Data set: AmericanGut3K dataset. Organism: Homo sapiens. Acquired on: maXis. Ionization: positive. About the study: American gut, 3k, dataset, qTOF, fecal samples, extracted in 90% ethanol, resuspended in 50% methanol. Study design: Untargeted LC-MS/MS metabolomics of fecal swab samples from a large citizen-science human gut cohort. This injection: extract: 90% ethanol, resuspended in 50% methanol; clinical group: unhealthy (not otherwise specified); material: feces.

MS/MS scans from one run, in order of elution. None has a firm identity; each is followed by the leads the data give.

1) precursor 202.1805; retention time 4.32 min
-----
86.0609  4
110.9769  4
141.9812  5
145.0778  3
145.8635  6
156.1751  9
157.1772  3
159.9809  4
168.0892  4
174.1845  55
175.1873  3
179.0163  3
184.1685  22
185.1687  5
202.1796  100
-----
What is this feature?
Ion C11H24NO2+, likely [M+H]+ of C11H23NO2; structure open. This scan alone may not settle the call.
Peaks: 86.0609 = C4H8NO+ (loss of C7H16O); 156.1751 = C10H22N+ (loss of CH2O2); 174.1845 = C10H24NO+ (loss of CO); 184.1685 = C11H22NO+ (loss of H2O); 202.1796 = precursor

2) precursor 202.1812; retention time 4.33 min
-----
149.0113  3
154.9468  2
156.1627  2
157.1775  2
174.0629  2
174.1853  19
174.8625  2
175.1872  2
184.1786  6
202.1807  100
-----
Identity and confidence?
Ion C11H24NO2+, likely [M+H]+ of C11H23NO2; structure open.
Peaks: 174.1853 = C10H24NO+ (loss of CO); 202.1807 = precursor

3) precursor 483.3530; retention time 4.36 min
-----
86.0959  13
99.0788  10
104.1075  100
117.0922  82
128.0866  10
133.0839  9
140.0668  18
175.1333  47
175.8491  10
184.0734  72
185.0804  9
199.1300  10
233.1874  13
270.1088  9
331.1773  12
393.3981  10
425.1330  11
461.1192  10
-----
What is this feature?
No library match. No confident formula. Small ions: 104.1075 C5H14NO+, 86.0959 C5H12N+.

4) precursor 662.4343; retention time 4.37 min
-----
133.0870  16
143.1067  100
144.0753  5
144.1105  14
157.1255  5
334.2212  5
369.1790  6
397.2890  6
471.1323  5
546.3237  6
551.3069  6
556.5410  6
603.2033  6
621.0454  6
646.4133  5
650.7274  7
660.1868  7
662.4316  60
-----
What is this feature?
Ion formula probably C30H64NO14+.
Peaks: 143.1067 = C8H15O2+; 334.2212 = C16H32NO6+; 662.4316 = precursor

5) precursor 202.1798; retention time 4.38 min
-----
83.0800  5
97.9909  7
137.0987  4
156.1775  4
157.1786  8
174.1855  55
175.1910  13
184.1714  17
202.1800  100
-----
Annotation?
Ion C11H24NO2+, likely [M+H]+ of C11H23NO2; structure open. This scan alone may not settle the call.
Peaks: 174.1855 = C10H24NO+ (loss of CO); 202.1800 = precursor

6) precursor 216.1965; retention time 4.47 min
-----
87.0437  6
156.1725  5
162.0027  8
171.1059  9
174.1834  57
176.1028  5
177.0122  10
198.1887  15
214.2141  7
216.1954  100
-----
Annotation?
Ion formula C12H26NO2+; adduct and structure open. This scan alone may not settle the call.

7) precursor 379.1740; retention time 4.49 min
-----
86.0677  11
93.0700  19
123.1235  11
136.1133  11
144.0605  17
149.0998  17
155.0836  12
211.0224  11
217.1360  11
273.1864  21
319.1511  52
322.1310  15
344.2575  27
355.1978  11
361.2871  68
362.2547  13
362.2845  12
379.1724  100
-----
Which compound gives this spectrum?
Ion formula probably C18H28NaO7+. This scan alone may not settle the call.

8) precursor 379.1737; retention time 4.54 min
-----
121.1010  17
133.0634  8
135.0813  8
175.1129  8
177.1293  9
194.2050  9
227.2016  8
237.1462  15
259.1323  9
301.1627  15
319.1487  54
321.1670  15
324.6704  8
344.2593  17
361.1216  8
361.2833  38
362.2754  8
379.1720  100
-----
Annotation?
Ion formula probably C20H27O7+. This scan alone may not settle the call.

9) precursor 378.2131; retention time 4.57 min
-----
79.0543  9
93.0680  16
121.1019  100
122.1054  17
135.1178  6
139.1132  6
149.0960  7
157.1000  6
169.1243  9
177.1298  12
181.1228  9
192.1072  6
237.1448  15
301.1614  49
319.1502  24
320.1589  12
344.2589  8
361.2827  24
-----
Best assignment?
Ion formula C17H32NO8+; adduct and structure open. This scan alone may not settle the call. Some main peaks are unassigned, so the spectrum may be mixed.

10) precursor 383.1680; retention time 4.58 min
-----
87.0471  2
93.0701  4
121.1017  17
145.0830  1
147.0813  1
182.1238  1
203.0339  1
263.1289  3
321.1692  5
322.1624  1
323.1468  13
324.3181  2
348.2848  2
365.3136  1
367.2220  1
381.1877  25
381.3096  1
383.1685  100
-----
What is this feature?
Ion formula probably C17H28NaO8+. This scan alone may not settle the call.
Peaks: 93.0701 = C7H9+; 121.1017 = C9H13+; 203.0339 = C11H7O4+ (loss of C6H21NaO4); 263.1289 = C15H19O4+ (loss of C2H9NaO4); 323.1468 = C15H24NaO6+ (loss of C2H4O2); 383.1685 = precursor

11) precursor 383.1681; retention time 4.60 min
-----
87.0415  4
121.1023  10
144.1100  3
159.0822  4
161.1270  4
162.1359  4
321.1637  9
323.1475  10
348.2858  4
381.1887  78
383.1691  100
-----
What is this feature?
Ion formula probably C17H28NaO8+. This scan alone may not settle the call.

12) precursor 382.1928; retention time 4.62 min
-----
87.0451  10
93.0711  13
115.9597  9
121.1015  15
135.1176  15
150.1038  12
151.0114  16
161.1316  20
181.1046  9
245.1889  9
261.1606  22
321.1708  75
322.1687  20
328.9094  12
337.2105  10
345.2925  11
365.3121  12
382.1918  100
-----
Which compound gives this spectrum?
Ion formula probably C22H25FN3O2+.
Peaks: 93.0711 = C4H10FO+; 150.1038 = C5H13FN3O+; 161.1316 = C12H17+; 261.1606 = C15H21N2O2+ (loss of C7H4FN); 321.1708 = C21H23NO2+•; 322.1687 = C20H21FN3+ (loss of C2H4O2); 382.1918 = precursor

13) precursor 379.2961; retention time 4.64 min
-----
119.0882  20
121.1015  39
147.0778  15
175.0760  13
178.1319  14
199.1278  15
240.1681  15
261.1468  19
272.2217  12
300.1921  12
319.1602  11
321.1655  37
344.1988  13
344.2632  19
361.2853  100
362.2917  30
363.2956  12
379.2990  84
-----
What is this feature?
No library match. No confident formula. Precursor loses H2O to 361.2853. Small ions: 121.1015 C9H13+.

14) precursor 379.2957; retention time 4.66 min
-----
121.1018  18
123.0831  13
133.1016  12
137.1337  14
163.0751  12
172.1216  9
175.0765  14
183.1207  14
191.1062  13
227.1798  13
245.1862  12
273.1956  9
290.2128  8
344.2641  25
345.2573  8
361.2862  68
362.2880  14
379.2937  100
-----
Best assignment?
Ion formula probably C22H39N2O3+. This scan alone may not settle the call.

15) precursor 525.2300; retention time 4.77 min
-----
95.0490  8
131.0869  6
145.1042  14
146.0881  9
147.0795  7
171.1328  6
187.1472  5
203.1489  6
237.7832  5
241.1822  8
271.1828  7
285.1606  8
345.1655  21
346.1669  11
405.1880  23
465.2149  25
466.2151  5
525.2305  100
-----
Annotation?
Ion formula probably C24H38NaO11+. This scan alone may not settle the call.

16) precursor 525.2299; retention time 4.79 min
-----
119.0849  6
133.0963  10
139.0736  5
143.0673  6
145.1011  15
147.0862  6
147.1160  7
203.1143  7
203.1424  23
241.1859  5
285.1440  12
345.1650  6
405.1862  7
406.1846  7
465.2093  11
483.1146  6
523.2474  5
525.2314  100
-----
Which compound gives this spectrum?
Ion formula probably C24H38NaO11+.
Peaks: 119.0849 = C9H11+; 139.0736 = C6H12NaO2+; 143.0673 = C5H12NaO3+; 145.1011 = C11H13+; 147.1160 = C11H15+; 203.1424 = C14H19O+; 285.1440 = C16H22NaO3+; 345.1650 = C18H26NaO5+ (loss of C6H12O6); 405.1862 = C20H30NaO7+ (loss of C4H8O4); 406.1846 = C18H30O10+•; 465.2093 = C22H34NaO9+ (loss of C2H4O2); 525.2314 = precursor

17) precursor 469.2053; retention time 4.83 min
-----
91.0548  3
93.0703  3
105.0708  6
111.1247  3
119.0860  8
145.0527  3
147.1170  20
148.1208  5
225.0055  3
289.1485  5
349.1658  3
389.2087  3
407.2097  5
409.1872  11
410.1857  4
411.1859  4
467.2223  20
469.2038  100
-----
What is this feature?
Ion formula probably C21H34NaO10+. This scan alone may not settle the call.

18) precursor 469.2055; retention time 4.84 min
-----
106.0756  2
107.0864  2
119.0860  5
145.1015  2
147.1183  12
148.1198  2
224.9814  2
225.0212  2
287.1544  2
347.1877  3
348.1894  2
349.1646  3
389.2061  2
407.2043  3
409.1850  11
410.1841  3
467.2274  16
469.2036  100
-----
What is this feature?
Ion formula probably C21H34NaO10+. This scan alone may not settle the call.

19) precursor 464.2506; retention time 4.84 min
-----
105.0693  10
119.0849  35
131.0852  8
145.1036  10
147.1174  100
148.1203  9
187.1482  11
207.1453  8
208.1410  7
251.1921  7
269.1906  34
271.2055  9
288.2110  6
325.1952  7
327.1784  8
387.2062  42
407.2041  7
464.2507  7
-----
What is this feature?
Ion formula probably C21H38NO10+. This scan alone may not settle the call.
Peaks: 105.0693 = C8H9+; 119.0849 = C9H11+; 131.0852 = C10H11+; 147.1174 = C11H15+; 187.1482 = C14H19+; 269.1906 = C19H25O+ (loss of C2H13NO9); 271.2055 = C19H27O+ (loss of C2H11NO9); 327.1784 = C17H27O6+ (loss of C4H11NO4); 464.2507 = precursor

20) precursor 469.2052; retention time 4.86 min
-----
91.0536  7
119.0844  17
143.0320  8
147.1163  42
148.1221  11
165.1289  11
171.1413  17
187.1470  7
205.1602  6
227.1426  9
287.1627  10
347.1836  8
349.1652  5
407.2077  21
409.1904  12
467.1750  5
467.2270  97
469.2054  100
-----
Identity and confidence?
Ion formula probably C21H34NaO10+. This scan alone may not settle the call.

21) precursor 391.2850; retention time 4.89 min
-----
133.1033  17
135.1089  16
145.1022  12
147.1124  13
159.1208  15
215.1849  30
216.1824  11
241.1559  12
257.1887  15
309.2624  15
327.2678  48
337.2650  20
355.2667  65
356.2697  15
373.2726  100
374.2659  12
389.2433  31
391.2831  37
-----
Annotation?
Ion formula C24H39O4+; adduct and structure open.

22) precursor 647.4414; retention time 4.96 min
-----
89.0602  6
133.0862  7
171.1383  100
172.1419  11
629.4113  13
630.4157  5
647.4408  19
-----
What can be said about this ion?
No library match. No confident formula. Small ions: 171.1383 C10H19O2+, 89.0602 C4H9O2+.

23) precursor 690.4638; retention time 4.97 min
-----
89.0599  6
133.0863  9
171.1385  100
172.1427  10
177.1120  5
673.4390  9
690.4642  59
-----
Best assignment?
Likely CCCCCCCC(=O)OCCOCCOCCOCCOCCOCCOCCOCCOCCOCCOCCOCCO (C32H64O14, [M+NH4]+).
Peaks: 89.0599 = C4H9O2+ (*CCOCCO); 171.1385 = C10H19O2+ (*CCOC(=O)CCCCCCC); 177.1120 = C8H17O4+ (*CCOCCOCCOCCO); 673.4390 = C32H65O14+ (loss of NH3); 690.4642 = precursor
Possible structures for C32H64O14 [M+NH4]+ (probability): CCCCCCCC(=O)OCCOCCOCCOCCOCCOCCOCCOCCOCCOCCOCCOCCO, p=0.78; not listed, p=0.22

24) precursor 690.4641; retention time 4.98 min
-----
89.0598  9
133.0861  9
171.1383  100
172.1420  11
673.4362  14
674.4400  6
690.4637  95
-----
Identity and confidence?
Likely CCCCCCCC(=O)OCCOCCOCCOCCOCCOCCOCCOCCOCCOCCOCCOCCO (C32H64O14, [M+NH4]+). Class: Fatty Acyls.
Peaks: 89.0598 = C4H9O2+ (*CCOCCO); 171.1383 = C10H19O2+ (*CCOC(=O)CCCCCCC); 673.4362 = C32H65O14+ (loss of NH3); 690.4637 = precursor
Possible structures for C32H64O14 [M+NH4]+ (probability): CCCCCCCC(=O)OCCOCCOCCOCCOCCOCCOCCOCCOCCOCCOCCOCCO, p=0.78; not listed, p=0.22

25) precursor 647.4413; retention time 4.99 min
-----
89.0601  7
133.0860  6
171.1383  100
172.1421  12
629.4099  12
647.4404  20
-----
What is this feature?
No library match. No confident formula. Small ions: 171.1383 C10H19O2+, 89.0601 C4H9O2+.
